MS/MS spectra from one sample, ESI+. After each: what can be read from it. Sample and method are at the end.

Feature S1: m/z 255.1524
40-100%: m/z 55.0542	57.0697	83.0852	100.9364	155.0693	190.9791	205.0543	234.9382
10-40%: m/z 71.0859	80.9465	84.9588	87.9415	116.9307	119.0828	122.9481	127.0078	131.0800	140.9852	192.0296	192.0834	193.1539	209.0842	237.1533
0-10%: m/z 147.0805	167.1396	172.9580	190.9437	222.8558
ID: No annotation. It comes off at 819 s.

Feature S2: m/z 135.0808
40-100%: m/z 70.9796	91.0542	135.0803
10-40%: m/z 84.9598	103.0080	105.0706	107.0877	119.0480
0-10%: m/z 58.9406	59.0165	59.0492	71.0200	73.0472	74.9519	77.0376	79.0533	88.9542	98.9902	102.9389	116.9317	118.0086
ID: Likely formula C9H10O ([M+H]+, ion C9H11O+). It comes off at 802 s.

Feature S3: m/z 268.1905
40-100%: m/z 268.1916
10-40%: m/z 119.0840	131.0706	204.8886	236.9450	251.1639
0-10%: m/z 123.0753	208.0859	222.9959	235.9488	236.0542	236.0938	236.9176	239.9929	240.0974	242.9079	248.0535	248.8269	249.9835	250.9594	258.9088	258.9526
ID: Tentative composition C15H26NO3+. It comes off at 817 s.

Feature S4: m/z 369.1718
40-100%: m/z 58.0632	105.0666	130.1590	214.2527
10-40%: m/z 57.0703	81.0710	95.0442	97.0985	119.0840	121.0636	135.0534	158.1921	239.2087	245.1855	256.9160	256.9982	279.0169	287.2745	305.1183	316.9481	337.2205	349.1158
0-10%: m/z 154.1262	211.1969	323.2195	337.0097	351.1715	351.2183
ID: No confident match or formula. It comes off at 805 s.

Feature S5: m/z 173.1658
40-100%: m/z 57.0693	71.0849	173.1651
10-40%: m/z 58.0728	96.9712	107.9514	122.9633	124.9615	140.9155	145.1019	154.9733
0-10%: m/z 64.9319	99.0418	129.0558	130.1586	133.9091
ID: Tentative composition C9H21N2O+. A better scan would help confirm this. It comes off at 811 s.

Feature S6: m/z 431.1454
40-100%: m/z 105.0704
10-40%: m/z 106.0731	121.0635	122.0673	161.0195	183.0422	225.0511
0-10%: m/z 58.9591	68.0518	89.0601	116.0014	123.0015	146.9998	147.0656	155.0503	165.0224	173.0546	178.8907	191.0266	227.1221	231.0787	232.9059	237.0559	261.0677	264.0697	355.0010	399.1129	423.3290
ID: No annotation. It comes off at 803 s.

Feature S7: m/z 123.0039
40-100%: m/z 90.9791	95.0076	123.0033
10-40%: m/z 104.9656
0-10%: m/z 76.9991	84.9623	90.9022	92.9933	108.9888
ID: Reads as inorganic or metal-containing ion. A better scan would help confirm this. Confidence 0.74. It comes off at 811 s.

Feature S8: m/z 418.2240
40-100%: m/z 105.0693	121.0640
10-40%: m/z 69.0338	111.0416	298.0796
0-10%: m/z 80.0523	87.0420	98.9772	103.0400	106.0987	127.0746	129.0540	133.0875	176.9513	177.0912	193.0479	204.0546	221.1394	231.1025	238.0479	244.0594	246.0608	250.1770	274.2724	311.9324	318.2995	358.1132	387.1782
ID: Tentative composition C23H32NO6+. A better scan would help confirm this. Confidence 0.72. It comes off at 803 s.
Peak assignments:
  m/z 69.0338 C4H5O+
  m/z 103.0400 C4H7O3+
  m/z 105.0693 C8H9+
  m/z 121.0640 C8H9O+
  m/z 127.0746 C7H11O2+
  m/z 129.0540 C6H9O3+
  m/z 177.0912 C11H13O2+
  m/z 231.1025 C14H15O3+ loss of C9H17NO3
  m/z 387.1782 C22H27O6+ loss of CH5N

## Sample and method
Organism: Mus musculus
Instrument: 6545 Q-TOF LC/MS
Material: bronchoalveolar lavage fluid
Latitude and longitude as deposited: 40.00 N, 83.02 W
Treatment: ARDS, sham treatment
Health: ARDS
Extract: chloroform-methanol-water (1:3:1)
Title: Untargeted metabolomics of mice BALF (treatment of ARDS with EVs) (POS mode 1E4 1E3)
MassIVE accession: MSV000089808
